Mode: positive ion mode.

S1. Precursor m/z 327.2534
strong (>30%): 57.070 [C4H9+] 127.112 [C8H15O+]
medium (5-30%): 67.055 [C5H7+] 71.026 109.101 [C8H13+] 113.001 138.906 238.099 289.951 327.253 [precursor]
Annotation: Tentative composition C19H35O4+. Retention time: 7.5 min.

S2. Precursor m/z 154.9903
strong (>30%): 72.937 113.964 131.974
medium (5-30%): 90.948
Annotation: Likely inorganic or metal-containing ion. Retention time: 7.0 min.

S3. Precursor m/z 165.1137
strong (>30%): 142.967 165.114 [precursor]
medium (5-30%): 83.061 [C4H7N2+ (loss of C4H6N2)] 107.060 [C6H7N2+ (loss of C2H6N2)] 111.079 115.964 124.087 [C6H10N3+ (loss of C2H3N)] 125.095 138.103 [C7H12N3+ (loss of HCN)] 148.087 [C8H10N3+ (loss of NH3)]
weak (<5%): 56.050 [C3H6N+ (loss of C5H7N3)] 95.085 110.072 [C5H8N3+ (loss of C3H5N)] 113.964 116.972 123.092 [C7H11N2+ (loss of CH2N2)]
Annotation: The ion is C8H13N4+. Retention time: 6.7 min.

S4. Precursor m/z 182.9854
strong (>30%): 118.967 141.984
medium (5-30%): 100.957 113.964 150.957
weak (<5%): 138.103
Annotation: Likely inorganic or metal-containing ion. Retention time: 7.5 min.

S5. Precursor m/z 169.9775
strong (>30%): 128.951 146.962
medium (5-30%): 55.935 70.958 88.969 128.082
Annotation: Likely inorganic or metal-containing ion. Retention time: 7.2 min.

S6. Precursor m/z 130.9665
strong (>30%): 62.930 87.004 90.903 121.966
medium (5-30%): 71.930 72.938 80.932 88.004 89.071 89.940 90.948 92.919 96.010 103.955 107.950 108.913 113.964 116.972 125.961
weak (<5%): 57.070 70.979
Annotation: Likely inorganic or metal-containing ion. Retention time: 7.1 min.

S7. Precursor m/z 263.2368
strong (>30%): 81.070 [C6H9+ (loss of C12H22O)] 95.085 [C7H11+ (loss of C11H20O)] 109.101 [C8H13+ (loss of C10H18O)] 245.227 [C18H29+ (loss of H2O)] 263.237 [precursor]
medium (5-30%): 57.070 [C4H9+] 67.055 [C5H7+ (loss of C13H24O)] 69.070 [C5H9+ (loss of C13H22O)] 71.086 [C5H11+ (loss of C13H20O)] 91.054 [C7H7+ (loss of C11H24O)] 93.070 [C7H9+ (loss of C11H22O)] 105.070 [C8H9+ (loss of C10H22O)] 107.085 [C8H11+ (loss of C10H20O)] 119.085 [C9H11+ (loss of C9H20O)] 121.101 [C9H13+ (loss of C9H18O)] 123.117 [C9H15+ (loss of C9H16O)] 133.101 [C10H13+ (loss of C8H18O)] 135.117 [C10H15+ (loss of C8H16O)] 137.132 [C10H17+ (loss of C8H14O)] 147.117 [C11H15+ (loss of C7H16O)] 161.133 [C12H17+ (loss of C6H14O)] 163.149 [C12H19+ (loss of C6H12O)] 175.148 [C13H19+ (loss of C5H12O)]
weak (<5%): 83.086 [C6H11+ (loss of C12H20O)] 137.096 [C9H13O+ (loss of C9H18)] 165.128 [C11H17O+ (loss of C7H14)] 229.115 252.037
Annotation: The ion is C18H31O+. Class: Fatty Acyls. Retention time: 6.9 min.

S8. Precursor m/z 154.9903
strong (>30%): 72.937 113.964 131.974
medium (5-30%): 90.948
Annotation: Likely inorganic or metal-containing ion. Retention time: 7.5 min.

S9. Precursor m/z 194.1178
strong (>30%): 135.044 [C8H7O2+ (loss of C3H9N)] 194.117 [precursor]
medium (5-30%): 58.066 [C3H8N+ (loss of C8H8O2)] 111.968 148.977
weak (<5%): 107.049 [C7H7O+ (loss of C4H9NO)]
Annotation: [M]+ of C11H16NO2; best candidate, uncertain: (4-carboxyphenyl)methyl-trimethylazanium, C[N+](C)(C)Cc1ccc(C(=O)O)cc1. Retention time: 6.7 min.
Chance of each structure for C11H16NO2 [M]+: (4-carboxyphenyl)methyl-trimethylazanium, C[N+](C)(C)Cc1ccc(C(=O)O)cc1 (0.58); (3-carboxyphenyl)methyl-trimethylazanium, C[N+](C)(C)Cc1cccc(C(=O)O)c1 (0.06); not listed (0.36)

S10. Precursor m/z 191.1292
strong (>30%): 191.129 [precursor]
medium (5-30%): 150.103 [C8H12N3+ (loss of C2H3N)] 164.118 [C9H14N3+ (loss of HCN)]
weak (<5%): 50.037 94.065 [C6H8N+ (loss of C4H7N3)] 97.076 [C5H9N2+ (loss of C5H6N2)] 111.080 124.054 124.087 [C6H10N3+ (loss of C4H5N)] 167.951 172.014
Annotation: Tentative composition C10H15N4+. Retention time: 7.3 min.

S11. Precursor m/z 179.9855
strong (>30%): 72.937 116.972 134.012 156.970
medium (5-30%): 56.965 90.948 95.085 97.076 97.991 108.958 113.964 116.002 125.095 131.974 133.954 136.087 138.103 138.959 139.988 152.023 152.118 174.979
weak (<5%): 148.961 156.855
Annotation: Probably not a sample metabolite as such: iron adduct ion, FeC5H6N3O+. Retention time: 6.9 min.

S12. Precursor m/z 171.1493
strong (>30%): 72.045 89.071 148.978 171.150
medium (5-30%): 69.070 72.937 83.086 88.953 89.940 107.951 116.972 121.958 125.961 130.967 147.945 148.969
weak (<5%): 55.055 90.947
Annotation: Tentative composition C9H19N2O+. Retention time: 7.1 min.

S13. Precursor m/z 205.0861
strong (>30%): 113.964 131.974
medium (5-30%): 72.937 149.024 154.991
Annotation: Tentative composition C12H13O3+. This spectrum alone may not be enough to confirm it. Much of the strong signal is not assigned to this ion. Retention time: 6.8 min.

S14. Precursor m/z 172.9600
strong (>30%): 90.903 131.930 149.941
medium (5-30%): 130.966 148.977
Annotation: Likely inorganic or metal-containing ion. Retention time: 6.8 min.

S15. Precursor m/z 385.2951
strong (>30%): 69.034 [C4H5O+] 81.034 [C5H5O+] 83.049 [C5H7O+] 129.055 [C6H9O3+]
medium (5-30%): 57.034 [C3H5O+] 57.070 [C4H9+] 61.029 [C2H5O2+] 67.055 [C5H7+] 71.086 [C5H11+] 81.070 [C6H9+] 83.086 [C6H11+] 85.029 [C4H5O2+] 85.101 [C6H13+] 95.085 [C7H11+] 99.044 [C5H7O2+] 111.044 [C6H7O2+] 385.297 [precursor]
weak (<5%): 55.055 [C4H7+] 71.049 [C4H7O+] 109.102 [C8H13+]
Annotation: [M+H-H2O]+ of C22H42O6; a weak lead is Span 40, CCCCCCCCCCCCCCCC(=O)OCC(O)C1OCC(O)C1O or something close to it. Class: Fatty Acyls. Retention time: 7.3 min.
Chance of each structure: Span 40, CCCCCCCCCCCCCCCC(=O)OCC(O)C1OCC(O)C1O as [M+H-H2O]+ (0.64); CCCCCCCCCCCCCCCC(=O)OC1COC2C(O)COC12 as [M+H]+ (0.18); not listed (0.18)

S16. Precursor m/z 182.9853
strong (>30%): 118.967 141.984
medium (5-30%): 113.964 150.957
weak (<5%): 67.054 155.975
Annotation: Likely inorganic or metal-containing ion. Retention time: 7.0 min.

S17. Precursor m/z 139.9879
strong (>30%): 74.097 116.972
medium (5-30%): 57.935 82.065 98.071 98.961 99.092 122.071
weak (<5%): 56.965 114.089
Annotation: Likely inorganic or metal-containing ion. This scan alone may not settle the call. Retention time: 7.2 min.

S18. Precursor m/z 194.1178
strong (>30%): 135.044 [C8H7O2+ (loss of C3H9N)] 194.117 [precursor]
medium (5-30%): 58.066 [C3H8N+ (loss of C8H8O2)] 111.968 148.977
weak (<5%): 129.978
Annotation: [M]+ of C11H16NO2; best candidate, uncertain: (4-carboxyphenyl)methyl-trimethylazanium, C[N+](C)(C)Cc1ccc(C(=O)O)cc1. Retention time: 7.2 min.
Chance of each structure for C11H16NO2 [M]+: (4-carboxyphenyl)methyl-trimethylazanium, C[N+](C)(C)Cc1ccc(C(=O)O)cc1 (0.57); (3-carboxyphenyl)methyl-trimethylazanium, C[N+](C)(C)Cc1cccc(C(=O)O)c1 (0.06); not listed (0.37)

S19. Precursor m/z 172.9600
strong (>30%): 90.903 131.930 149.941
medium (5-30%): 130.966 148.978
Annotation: Likely inorganic or metal-containing ion. Retention time: 7.3 min.

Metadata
Sample origin: Mus musculus
Instrument: Q Exactive
Material: blood plasma
Treatment: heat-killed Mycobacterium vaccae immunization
Social defeat: no (home cage control)
Time: day 64
Strain: C57BL/6N
Method: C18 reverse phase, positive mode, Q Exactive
Latitude and longitude as deposited: 40.10 N, 107.25 W
Setting: normal light:dark cycle
Data set: ONR Primary - plasma
